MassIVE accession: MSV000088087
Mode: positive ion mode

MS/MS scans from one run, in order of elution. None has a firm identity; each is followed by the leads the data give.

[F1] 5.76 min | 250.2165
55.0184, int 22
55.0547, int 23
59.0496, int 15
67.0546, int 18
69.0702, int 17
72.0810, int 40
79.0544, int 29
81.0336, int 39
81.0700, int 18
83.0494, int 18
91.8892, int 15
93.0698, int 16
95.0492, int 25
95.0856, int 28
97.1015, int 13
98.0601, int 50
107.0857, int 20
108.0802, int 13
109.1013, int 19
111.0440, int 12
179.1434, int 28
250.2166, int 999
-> Main product ions: 98.0601 C5H8NO+, 81.0336 C5H5O+, 79.0544 C6H7+, 72.0810 C4H10N+. A weak lead: FA 12:2 amide of pyrrolidine, C16H27NO, [M+H]+.

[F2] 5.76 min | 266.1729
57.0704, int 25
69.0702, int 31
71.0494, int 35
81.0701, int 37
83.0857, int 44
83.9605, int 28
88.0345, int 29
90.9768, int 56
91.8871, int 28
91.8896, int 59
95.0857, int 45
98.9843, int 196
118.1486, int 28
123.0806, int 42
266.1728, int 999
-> Ion C13H25NNaO3+, likely [M+Na]+ of C13H25NO3; structure open. Likely class: Fatty Acyls. Another ion of the same compound would help confirm this.

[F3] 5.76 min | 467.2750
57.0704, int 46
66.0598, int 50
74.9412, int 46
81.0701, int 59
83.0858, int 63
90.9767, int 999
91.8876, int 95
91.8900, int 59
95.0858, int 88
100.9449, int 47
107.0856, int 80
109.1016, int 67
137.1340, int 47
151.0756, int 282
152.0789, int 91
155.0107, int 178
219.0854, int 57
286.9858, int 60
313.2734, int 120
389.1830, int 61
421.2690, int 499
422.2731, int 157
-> Neutral losses: CH2O2 to 421.2690. Best ion formula, uncertain: C22H45KNaO6+. Another ion of the same compound would help confirm this.

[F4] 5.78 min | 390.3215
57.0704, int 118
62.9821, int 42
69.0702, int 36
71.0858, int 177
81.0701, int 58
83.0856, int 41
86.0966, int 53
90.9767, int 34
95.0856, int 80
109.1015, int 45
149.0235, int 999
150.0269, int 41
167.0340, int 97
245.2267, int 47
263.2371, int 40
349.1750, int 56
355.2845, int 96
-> Ion C21H44NO5+, likely [M+NH4]+ of C21H40O5; structure open.

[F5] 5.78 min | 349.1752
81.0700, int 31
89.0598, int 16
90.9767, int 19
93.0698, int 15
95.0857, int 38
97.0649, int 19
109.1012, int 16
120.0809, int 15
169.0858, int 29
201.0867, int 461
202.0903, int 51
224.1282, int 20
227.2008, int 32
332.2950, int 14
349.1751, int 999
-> Fragments with one fitting formula: 95.0857 C7H11+, 81.0700 C6H9+.

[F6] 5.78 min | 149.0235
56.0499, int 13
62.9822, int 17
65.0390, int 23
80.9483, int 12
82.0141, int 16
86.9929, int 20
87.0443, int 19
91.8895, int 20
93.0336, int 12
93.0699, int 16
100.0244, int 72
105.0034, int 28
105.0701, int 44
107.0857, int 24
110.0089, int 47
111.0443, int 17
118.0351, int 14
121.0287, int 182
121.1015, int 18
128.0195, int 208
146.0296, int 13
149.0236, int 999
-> Neutral losses: CO to 121.0287. Composition C8H5O3+; not identified further. This scan alone may not settle the call.

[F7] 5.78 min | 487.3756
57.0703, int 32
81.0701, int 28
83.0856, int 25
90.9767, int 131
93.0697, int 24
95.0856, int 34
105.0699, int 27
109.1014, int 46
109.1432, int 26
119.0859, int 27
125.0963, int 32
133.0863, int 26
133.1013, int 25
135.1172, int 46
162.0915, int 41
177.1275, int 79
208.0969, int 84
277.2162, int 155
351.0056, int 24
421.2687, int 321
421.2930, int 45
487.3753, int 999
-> Fragments with one fitting formula: 135.1172 C10H15+, 109.1014 C8H13+, 95.0856 C7H11+.

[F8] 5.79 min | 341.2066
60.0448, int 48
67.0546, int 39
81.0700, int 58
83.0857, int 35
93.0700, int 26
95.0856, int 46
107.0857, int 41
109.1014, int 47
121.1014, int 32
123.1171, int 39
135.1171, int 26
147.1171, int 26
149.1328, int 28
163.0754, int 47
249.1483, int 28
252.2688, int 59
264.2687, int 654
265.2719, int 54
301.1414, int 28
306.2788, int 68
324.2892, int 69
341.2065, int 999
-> Fragments with one fitting formula: 109.1014 C8H13+, 81.0700 C6H9+, 60.0448 C2H6NO+.
